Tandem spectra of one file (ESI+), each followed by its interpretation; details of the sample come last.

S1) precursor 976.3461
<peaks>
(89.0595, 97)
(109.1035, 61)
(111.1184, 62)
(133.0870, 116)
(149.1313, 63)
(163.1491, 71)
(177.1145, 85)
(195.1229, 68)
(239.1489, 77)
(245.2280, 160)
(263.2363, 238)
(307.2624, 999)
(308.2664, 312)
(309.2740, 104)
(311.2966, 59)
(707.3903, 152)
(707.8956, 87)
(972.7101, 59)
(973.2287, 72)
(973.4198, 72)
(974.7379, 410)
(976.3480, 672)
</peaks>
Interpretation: By mass alone: 163.1491 C12H19+, 89.0595 C4H9O2+. It comes off at 11.9 min.

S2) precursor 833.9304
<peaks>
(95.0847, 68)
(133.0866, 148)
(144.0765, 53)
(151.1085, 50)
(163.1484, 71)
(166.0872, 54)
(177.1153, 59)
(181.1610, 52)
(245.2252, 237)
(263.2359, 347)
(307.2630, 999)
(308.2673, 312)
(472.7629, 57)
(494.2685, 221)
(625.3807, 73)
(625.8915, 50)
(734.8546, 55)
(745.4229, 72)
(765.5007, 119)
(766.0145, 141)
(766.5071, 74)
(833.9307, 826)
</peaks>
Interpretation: By mass alone: 166.0872 C9H12NO2+, 163.1484 C12H19+, 144.0765 C5H10N3O2+. It comes off at 11.7 min.

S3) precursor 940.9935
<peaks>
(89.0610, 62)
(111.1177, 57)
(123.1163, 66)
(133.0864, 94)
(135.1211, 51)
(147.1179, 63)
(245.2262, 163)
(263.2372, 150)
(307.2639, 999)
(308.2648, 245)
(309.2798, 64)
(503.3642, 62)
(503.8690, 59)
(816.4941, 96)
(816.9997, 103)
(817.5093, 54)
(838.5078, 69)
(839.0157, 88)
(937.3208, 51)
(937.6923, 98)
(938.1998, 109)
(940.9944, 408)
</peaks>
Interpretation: By mass alone: 147.1179 C11H15+, 123.1163 C9H15+, 111.1177 C8H15+. It comes off at 11.7 min.

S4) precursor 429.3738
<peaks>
(135.0818, 35)
(137.0965, 49) (C9H13O+)
(149.0959, 97) (C10H13O+)
(163.1117, 106) (C11H15O+)
(164.0832, 135) (C10H12O2+•)
(165.0912, 999) (C10H13O2+)
(166.0944, 100)
(175.1127, 32)
(177.0909, 107) (C11H13O2+)
(177.1292, 30)
(187.1106, 30)
(191.1072, 138) (C12H15O2+)
(205.1225, 123) (C13H17O2+)
(219.1373, 66) (C14H19O2+)
(233.1541, 45) (C15H21O2+)
(429.3701, 106) (C29H49O2+ (precursor))
</peaks>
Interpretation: C29H49O2+; most likely C29H48O2 as [M+H]+. No structure assigned. Class: Prenol lipids. It comes off at 9.6 min.
Candidates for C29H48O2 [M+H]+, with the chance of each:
- C=C(C)CCCC(C)CCCC(C)CCCC1(C)CCc2c(C)c(O)c(C)c(C)c2O1 (30%)
- C=C(C)C(CCC(C)CCCC(C)C)CCC1(C)CCc2c(C)c(O)c(C)c(C)c2O1 (3%)
- not listed (67%)

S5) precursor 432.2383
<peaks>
(107.0857, 89) (C8H11+)
(119.0869, 255)
(133.0635, 175)
(135.0807, 348) (C9H11O+)
(164.0826, 53)
(165.0903, 999) (C10H13O2+)
(166.0915, 93)
(237.0298, 59)
(430.3704, 65)
</peaks>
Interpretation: C24H34NO6+; most likely C24H30O6 as [M+NH4]+. No structure assigned. It comes off at 6.3 min.

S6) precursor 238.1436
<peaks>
(109.0648, 44) (C7H9O+)
(109.1012, 39)
(119.0840, 53)
(136.1133, 176)
(137.0957, 55) (C9H13O+)
(148.0766, 203) (C9H10NO+)
(150.1254, 39)
(178.1235, 999) (C11H16NO+)
(179.1262, 97)
(238.1402, 114)
</peaks>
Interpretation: C13H20NO3+; most likely C13H19NO3 as [M+H]+. No structure assigned. It comes off at 5.4 min.

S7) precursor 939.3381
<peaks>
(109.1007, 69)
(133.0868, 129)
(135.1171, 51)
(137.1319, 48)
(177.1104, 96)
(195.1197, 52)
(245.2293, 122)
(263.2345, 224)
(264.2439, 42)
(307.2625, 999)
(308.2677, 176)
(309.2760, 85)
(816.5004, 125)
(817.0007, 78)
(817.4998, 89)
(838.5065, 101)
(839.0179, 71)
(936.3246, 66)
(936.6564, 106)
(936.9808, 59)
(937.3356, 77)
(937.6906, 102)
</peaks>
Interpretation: By mass alone: 135.1171 C10H15+, 109.1007 C8H13+. It comes off at 11.7 min.

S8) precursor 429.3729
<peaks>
(137.0964, 51) (C9H13O+)
(149.0970, 78) (C10H13O+)
(163.1118, 99) (C11H15O+)
(164.0830, 169) (C10H12O2+•)
(165.0909, 999) (C10H13O2+)
(166.0954, 109)
(177.0911, 112) (C11H13O2+)
(191.1058, 86) (C12H15O2+)
(205.1225, 137) (C13H17O2+)
(219.1377, 48) (C14H19O2+)
(429.3723, 89) (C29H49O2+ (precursor))
</peaks>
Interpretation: C29H49O2+; most likely C29H48O2 as [M+H]+. No structure assigned. Class: Prenol lipids. It comes off at 10.0 min.
Candidates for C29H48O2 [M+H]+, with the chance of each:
- C=C(C)CCCC(C)CCCC(C)CCCC1(C)CCc2c(C)c(O)c(C)c(C)c2O1 (30%)
- C=C(C)C(CCC(C)CCCC(C)C)CCC1(C)CCc2c(C)c(O)c(C)c(C)c2O1 (3%)
- not listed (67%)

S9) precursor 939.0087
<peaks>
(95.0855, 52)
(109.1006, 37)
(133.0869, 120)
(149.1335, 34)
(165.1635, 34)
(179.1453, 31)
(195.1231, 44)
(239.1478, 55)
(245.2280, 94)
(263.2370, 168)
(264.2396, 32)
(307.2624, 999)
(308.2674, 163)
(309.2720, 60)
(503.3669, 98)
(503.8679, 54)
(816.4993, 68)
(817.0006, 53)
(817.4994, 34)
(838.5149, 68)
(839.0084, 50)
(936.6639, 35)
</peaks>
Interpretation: By mass alone: 95.0855 C7H11+. It comes off at 11.1 min.

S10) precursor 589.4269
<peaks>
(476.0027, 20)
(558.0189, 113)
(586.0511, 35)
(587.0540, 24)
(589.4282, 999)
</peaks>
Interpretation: Best ion formula, uncertain: C30H62NaO9+. This ion alone may not settle the call. It comes off at 8.4 min.

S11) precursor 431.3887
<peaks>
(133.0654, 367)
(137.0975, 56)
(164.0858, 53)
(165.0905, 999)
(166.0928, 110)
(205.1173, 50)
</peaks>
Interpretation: Candidate ion formulas, none certain: C29H51O2+ (61% of fragment height). If right, neutral C29H50O2, [M+H]+. Under C29H51O2+: fragment formulas: 165.0905 C10H13O2+, 133.0654 C9H9O+. It comes off at 6.1 min.

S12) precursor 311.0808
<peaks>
(92.0504, 153) (C6H6N+)
(108.0448, 320) (C6H6NO+)
(127.0500, 31)
(141.0542, 41) (C7H9O3+)
(154.0611, 100) (C6H8N3O2+)
(155.0691, 67)
(156.0113, 390) (C6H6NO2S+)
(156.0767, 999) (C6H10N3O2+)
(157.0796, 66)
(173.0584, 65)
(218.0232, 99) (C6H8N3O4S+)
(230.0794, 34)
(245.1027, 99) (C12H13N4O2+)
(311.0811, 216) (C12H15N4O4S+ (precursor))
</peaks>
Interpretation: [M+H]+ of C12H14N4O4S, probably Sulfadimethoxine, COc1cc(NS(=O)(=O)c2ccc(N)cc2)nc(OC)n1. Class: Benzene and substituted derivatives. It comes off at 4.3 min.
Candidates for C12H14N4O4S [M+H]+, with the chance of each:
- Sulfadimethoxine, COc1cc(NS(=O)(=O)c2ccc(N)cc2)nc(OC)n1 (79%)
- sulphamoprine, COc1cc(OC)nc(NS(=O)(=O)c2ccc(N)cc2)n1 (9%)
- Sulfadoxine, COc1ncnc(NS(=O)(=O)c2ccc(N)cc2)c1OC (5%)
- not listed (7%)

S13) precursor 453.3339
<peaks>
(187.0367, 999) (C9H8NaO3+)
(188.0409, 136)
(205.0481, 35)
(453.3376, 163) (C28H46NaO3+ (precursor))
</peaks>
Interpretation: Best ion formula, uncertain: C28H46NaO3+. It comes off at 10.6 min.
Candidates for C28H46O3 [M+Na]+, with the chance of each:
- Cc1c(O)cc2c(c1C=O)OC(C)(CCCC(C)CCCC(C)CCCC(C)C)CC2 (11%)
- Cc1cc(O)c(C=O)c2c1OC(C)(CCCC(C)CCCC(C)CCCC(C)C)CC2 (10%)
- CC(=O)c1c(O)ccc2c1OC(C)(CCCC(C)CCCC(C)CCCC(C)C)CC2 (6%)
- CC(=O)c1cc2c(cc1O)OC(C)(CCCC(C)CCCC(C)CCCC(C)C)CC2 (4%)
- not listed (69%)

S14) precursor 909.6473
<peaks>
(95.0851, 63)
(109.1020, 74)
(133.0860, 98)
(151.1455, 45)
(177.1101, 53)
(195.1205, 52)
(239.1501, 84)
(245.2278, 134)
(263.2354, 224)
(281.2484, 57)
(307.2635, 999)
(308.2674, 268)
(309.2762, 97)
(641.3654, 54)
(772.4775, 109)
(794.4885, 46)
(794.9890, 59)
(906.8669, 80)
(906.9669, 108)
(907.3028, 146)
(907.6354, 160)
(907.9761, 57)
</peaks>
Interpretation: By mass alone: 109.1020 C8H13+, 95.0851 C7H11+. It comes off at 11.5 min.

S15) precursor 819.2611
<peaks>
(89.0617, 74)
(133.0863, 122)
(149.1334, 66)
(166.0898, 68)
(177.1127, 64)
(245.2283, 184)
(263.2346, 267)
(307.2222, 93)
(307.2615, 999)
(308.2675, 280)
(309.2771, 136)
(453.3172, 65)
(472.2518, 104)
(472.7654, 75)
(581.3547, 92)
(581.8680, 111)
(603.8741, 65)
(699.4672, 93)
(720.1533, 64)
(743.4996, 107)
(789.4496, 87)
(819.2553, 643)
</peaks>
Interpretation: By mass alone: 149.1334 C11H17+. It comes off at 11.7 min.

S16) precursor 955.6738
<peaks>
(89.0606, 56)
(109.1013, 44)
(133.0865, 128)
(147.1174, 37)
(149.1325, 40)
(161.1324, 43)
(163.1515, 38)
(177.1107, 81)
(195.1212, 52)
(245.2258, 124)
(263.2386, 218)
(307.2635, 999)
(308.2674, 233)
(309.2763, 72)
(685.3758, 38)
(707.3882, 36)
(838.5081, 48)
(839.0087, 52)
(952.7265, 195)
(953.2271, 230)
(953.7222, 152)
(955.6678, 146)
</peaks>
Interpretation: By mass alone: 89.0606 C4H9O2+. It comes off at 11.0 min.

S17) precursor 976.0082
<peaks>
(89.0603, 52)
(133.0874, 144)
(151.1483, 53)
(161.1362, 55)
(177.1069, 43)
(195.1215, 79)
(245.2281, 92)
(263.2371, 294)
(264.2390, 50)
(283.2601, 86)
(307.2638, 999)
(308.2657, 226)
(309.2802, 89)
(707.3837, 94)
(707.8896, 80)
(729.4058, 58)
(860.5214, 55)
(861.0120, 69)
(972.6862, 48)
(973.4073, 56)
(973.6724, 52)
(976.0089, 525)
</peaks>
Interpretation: By mass alone: 151.1483 C11H19+, 89.0603 C4H9O2+. It comes off at 11.8 min.

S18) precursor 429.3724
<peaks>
(95.0861, 38)
(136.0883, 32)
(137.0973, 51)
(149.0960, 65) (C10H13O+)
(151.0737, 40)
(163.1100, 58)
(164.0779, 105)
(165.0909, 999) (C10H13O2+)
(166.0957, 102)
(167.0701, 38)
(177.0918, 106) (C11H13O2+)
(189.1299, 36)
(191.0993, 57)
(205.1219, 83) (C13H17O2+)
(219.1375, 46) (C14H19O2+)
(401.3536, 37)
(429.3773, 53) (C29H49O2+ (precursor))
</peaks>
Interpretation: C29H49O2+; most likely C29H48O2 as [M+H]+. No structure assigned. Class: Prenol lipids. It comes off at 9.0 min.
Candidates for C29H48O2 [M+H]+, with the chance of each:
- Cc1c(C)c2c(c(C)c1O)CCC(C)(C=CCC(C)CCCC(C)CCCC(C)C)O2 (19%)
- Cc1c(C)c2c(c(C)c1O)CCC(C)(CCCC(C)CCCC(C)CCC1CC1C)O2 (5%)
- C=C(C)C(CCC(C)CCCC(C)C)CCC1(C)CCc2c(C)c(O)c(C)c(C)c2O1 (4%)
- CCCCCCCCCCCCCC=CCC1(C)CCc2c(C)c(O)c(C)c(C)c2O1 (3%)
- not listed (69%)

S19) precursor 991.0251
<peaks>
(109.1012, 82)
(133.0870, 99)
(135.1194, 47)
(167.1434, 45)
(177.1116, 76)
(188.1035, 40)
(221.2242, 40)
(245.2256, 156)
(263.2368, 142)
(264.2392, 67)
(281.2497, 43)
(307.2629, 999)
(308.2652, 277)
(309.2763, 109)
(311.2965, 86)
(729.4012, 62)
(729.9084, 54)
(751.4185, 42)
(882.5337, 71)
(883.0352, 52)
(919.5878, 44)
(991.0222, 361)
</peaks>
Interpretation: By mass alone: 109.1012 C8H13+. It comes off at 11.5 min.

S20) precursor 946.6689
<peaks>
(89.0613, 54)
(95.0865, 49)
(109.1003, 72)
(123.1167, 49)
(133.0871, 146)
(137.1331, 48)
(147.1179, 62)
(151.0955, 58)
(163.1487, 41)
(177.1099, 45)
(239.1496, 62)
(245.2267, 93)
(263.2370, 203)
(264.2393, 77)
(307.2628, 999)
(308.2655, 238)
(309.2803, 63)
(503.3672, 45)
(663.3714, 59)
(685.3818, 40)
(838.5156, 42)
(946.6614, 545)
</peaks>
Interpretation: By mass alone: 147.1179 C11H15+. It comes off at 11.7 min.

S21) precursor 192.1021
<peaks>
(106.0661, 104) (C7H8N+)
(107.0509, 42)
(107.0731, 209) (C7H9N+•)
(108.0804, 180) (C7H10N+)
(110.0718, 130)
(123.0425, 93)
(134.0612, 382) (C8H8NO+)
(135.0445, 90) (C8H7O2+)
(135.0706, 49)
(138.0650, 509)
(149.0835, 298) (C9H11NO+•)
(150.0901, 556)
(151.0964, 48)
(181.0724, 55)
(192.1026, 999) (C11H14NO2+ (precursor))
</peaks>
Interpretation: The ion is C11H14NO2+. Class: Pyridines and derivatives. It comes off at 2.7 min.

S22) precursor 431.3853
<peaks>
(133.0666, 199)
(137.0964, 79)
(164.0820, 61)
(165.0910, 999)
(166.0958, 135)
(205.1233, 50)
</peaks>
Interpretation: Candidate ion formulas, none certain: C24H51N2O4+ (73% of fragment height). It comes off at 6.0 min.

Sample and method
Source given for the study: food metagenome
MS platform: maXis
Study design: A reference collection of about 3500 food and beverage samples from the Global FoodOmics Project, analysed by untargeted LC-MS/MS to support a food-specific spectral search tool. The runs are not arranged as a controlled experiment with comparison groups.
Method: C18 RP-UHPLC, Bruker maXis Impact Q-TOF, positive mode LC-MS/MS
Material: food and beverage
Extract: ethanol
Dataset: Global Foodomics dataset 3500
Keywords: food
